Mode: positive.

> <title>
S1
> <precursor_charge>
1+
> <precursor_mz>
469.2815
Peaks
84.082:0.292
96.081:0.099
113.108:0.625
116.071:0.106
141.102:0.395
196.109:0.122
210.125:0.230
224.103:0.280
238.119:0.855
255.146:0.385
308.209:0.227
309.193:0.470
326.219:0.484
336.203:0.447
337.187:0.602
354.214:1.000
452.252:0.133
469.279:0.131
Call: Low-mass fragments fit 116.071 C5H10NO2+, 113.108 C6H13N2+, 96.081 C6H10N+, 84.082 C5H10N+. Possible markers: 84.082 (lysine or pipecolate immonium). Observed at 5.9 min.

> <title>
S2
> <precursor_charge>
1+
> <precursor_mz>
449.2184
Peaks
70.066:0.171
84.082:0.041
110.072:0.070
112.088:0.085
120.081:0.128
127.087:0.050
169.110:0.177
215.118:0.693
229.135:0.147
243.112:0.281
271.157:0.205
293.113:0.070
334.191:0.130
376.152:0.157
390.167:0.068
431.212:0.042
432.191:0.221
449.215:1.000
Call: Low-mass fragments fit 84.082 C5H10N+, 70.066 C4H8N+. Possible markers: 70.066 (proline immonium). Observed at 5.9 min.

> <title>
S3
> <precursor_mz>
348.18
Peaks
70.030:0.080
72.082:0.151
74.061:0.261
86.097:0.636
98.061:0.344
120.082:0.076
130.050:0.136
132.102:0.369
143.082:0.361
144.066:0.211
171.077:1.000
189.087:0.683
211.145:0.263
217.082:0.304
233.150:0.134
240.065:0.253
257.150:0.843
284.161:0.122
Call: Low-mass fragments fit 86.097 C5H12N+, 74.061 C3H8NO+, 72.082 C4H10N+, 70.030 C3H4NO+. Possible markers: 86.097 (leucine or isoleucine immonium). Observed at 5.9 min.

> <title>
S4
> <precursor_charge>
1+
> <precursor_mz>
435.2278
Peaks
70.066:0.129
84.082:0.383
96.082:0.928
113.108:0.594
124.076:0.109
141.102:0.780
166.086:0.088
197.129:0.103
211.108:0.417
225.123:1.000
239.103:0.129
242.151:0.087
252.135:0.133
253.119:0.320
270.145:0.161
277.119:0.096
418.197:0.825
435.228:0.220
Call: Low-mass fragments fit 113.108 C6H13N2+, 96.082 C6H10N+, 84.082 C5H10N+, 70.066 C4H8N+. Possible markers: 84.082 (lysine or pipecolate immonium). Observed at 5.9 min.

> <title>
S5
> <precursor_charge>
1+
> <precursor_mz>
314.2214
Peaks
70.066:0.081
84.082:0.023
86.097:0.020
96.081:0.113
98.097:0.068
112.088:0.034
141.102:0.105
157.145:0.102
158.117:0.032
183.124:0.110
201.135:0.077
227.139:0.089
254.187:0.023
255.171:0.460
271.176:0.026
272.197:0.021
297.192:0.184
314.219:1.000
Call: Low-mass fragments fit 98.097 C6H12N+, 96.081 C6H10N+, 84.082 C5H10N+, 70.066 C4H8N+. Possible markers: 70.066 (proline immonium). Observed at 5.9 min.

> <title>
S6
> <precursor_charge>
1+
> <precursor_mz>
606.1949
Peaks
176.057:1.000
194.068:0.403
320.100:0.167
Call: Unknown. Observed at 5.9 min.

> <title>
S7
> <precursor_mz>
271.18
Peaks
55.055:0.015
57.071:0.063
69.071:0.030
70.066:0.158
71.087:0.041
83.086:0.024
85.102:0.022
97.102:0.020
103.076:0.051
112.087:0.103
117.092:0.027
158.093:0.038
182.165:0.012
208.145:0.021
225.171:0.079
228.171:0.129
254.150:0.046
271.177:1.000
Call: Low-mass fragments fit 97.102 C7H13+, 85.102 C6H13+, 83.086 C6H11+, 71.087 C5H11+, 70.066 C4H8N+, 69.071 C5H9+, 57.071 C4H9+, 55.055 C4H7+. Possible markers: 70.066 (proline immonium). Observed at 5.9 min.

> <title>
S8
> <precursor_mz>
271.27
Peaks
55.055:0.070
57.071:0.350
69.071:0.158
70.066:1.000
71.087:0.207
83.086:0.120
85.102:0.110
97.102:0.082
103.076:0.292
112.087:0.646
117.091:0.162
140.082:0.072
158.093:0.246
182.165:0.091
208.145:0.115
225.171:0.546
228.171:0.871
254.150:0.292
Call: Low-mass fragments fit 71.087 C5H11+, 70.066 C4H8N+, 69.071 C5H9+, 57.071 C4H9+, 55.055 C4H7+. Possible markers: 70.066 (proline immonium). Observed at 5.9 min.

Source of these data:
Organism or sample type: Streptomyces coelicolor
Acquired on: Diones UltiMate 3000
Preparation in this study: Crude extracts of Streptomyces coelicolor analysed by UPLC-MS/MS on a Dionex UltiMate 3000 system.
Data set: Streptomyces data August 2019
Keywords: Streptomyces
